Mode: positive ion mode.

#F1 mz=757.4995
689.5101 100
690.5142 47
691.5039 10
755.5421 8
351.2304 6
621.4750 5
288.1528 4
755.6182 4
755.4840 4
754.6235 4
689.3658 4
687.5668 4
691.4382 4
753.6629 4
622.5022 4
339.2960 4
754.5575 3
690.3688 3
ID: Ranked ion formulas (unconfirmed): C41H74O10P+, score 0.21. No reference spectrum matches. Observed at 9.6 min.

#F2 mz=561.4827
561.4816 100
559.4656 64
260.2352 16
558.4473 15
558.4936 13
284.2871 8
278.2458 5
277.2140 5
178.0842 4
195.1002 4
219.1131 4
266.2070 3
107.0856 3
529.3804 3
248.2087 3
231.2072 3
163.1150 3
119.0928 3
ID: No formula scored well. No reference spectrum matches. Observed at 9.3 min.

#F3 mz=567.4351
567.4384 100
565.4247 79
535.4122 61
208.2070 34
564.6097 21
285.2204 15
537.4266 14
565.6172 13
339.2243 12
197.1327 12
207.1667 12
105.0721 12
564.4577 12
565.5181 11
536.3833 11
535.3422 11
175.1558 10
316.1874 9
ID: Precursor loses CH2O to 537.4266, CH4O to 535.4122. No formula scored well. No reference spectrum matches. Observed at 9.4 min.

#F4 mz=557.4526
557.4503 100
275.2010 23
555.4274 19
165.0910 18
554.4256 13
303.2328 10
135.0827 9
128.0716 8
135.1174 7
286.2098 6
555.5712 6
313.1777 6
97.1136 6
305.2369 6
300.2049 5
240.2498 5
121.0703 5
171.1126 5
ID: By mass alone: 135.1174 C10H15+. No formula scored well. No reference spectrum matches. Observed at 9.5 min.

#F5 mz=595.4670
563.4426 100 C36H60NaO3+ (CH4O lost)
595.4702 73 precursor
564.4376 42
593.4606 22
224.1274 15
565.4485 12
339.2330 10 C21H32NaO2+
208.2024 9
225.1348 8
566.4313 6
592.4885 5
215.1842 5
285.2223 5
224.0905 4
175.1521 4
187.1494 4 C14H19+
226.2195 4
307.1629 3
ID: C37H64NaO4+; most likely C37H64O4 as [M+Na]+. No structure assigned. This scan alone may not settle the call. Observed at 9.9 min.
Ranked candidates for C37H64O4 [M+Na]+: CCCCCC=CCC=CCCCCCCCC(=O)OC(C=CCC=CCCCCCC)CCCCCCC(=O)O 0.15; CCCCCC=CCC=CCCCCCCCC(=O)OC(C=CC=CCCCCCCCC(=O)OC)CCCCC (in silico) 0.03; octadeca-9,12-dienoyloxymethyl octadeca-9,12-dienoate, CCCCCC=CCC=CCCCCCCCC(=O)OCOC(=O)CCCCCCCC=CCC=CCCCCC 0.03; none of these 0.79

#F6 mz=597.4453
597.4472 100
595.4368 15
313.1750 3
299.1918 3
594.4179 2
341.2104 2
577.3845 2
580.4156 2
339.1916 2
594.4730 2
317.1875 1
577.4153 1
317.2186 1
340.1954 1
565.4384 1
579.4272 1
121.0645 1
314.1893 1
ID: Best ion formula, uncertain: C36H62NaO5+. Another ion of the same compound would help confirm this. Observed at 9.2 min.

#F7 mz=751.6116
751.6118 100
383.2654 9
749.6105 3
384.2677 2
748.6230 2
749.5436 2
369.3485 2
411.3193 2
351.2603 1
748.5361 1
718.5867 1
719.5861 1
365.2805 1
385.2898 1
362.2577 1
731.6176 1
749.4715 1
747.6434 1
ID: Precursor loses CH4O to 719.5861. No formula scored well. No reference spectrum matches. Observed at 8.9 min.

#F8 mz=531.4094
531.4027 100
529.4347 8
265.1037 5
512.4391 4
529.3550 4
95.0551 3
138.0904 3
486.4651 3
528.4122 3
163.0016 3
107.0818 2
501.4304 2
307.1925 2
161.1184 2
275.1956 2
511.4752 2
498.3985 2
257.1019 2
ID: Best ion formula, uncertain: C33H55O5+. This scan alone may not settle the call. Observed at 9.1 min.

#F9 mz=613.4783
191.1439 100 C13H19O+
299.1993 56
165.1300 41
257.1901 30
611.4306 29
109.1052 28
135.0847 26
207.1401 25 C13H19O2+
179.1453 18 C12H19O+
300.1990 15
192.1470 14
265.2455 13
221.1551 12 C14H21O2+
173.1003 12
219.1410 12
187.1127 10 C13H15O+
201.1286 10 C14H17O+
149.0983 10
ID: Best ion formula, uncertain: C37H66NaO5+. Another ion of the same compound would help confirm this. Observed at 8.9 min.

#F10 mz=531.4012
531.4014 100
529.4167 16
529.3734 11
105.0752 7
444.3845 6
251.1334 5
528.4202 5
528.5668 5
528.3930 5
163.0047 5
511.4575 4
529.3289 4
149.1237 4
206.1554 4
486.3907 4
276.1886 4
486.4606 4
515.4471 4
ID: Best ion formula, uncertain: C33H55O5+. This scan alone may not settle the call. Observed at 9.1 min.

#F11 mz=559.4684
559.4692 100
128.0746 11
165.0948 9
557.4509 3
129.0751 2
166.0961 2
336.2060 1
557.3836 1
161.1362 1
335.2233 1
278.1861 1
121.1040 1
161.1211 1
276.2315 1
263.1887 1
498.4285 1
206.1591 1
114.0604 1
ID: Best ion formula, uncertain: C36H63O4+. This scan alone may not settle the call. Observed at 9.8 min.

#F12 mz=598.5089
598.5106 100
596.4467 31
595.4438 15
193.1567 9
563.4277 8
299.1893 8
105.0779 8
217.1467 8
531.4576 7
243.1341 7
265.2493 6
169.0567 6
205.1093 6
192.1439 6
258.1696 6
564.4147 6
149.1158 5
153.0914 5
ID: By mass alone: 149.1158 C7H17O3+. No formula scored well. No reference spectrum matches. Observed at 9.5 min.

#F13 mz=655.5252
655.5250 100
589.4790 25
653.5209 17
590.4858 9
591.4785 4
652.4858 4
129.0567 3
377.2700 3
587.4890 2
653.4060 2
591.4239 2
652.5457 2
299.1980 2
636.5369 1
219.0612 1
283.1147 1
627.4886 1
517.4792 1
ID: Ranked ion formulas (unconfirmed): C42H71O5+, score 0.34. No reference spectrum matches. Observed at 9.7 min.

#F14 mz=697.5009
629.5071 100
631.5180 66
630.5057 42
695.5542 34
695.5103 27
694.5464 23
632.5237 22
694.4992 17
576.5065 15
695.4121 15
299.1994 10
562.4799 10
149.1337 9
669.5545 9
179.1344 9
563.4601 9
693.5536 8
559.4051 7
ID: Likely inorganic or metal-containing ion. This scan alone may not settle the call. Observed at 10.2 min.

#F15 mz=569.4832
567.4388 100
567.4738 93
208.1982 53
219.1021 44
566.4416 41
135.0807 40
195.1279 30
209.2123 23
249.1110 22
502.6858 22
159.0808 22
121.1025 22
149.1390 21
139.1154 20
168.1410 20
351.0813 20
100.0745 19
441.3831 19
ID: By mass alone: 149.1390 C5H17N4O+, 121.1025 C9H13+. No formula scored well. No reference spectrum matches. Observed at 10.2 min.

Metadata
Source given for the study: animalia
Acquired on: maXis
Preparation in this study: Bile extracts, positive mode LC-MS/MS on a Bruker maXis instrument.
Method: positive mode LC-MS/MS, maXis
Material: bile
Dataset: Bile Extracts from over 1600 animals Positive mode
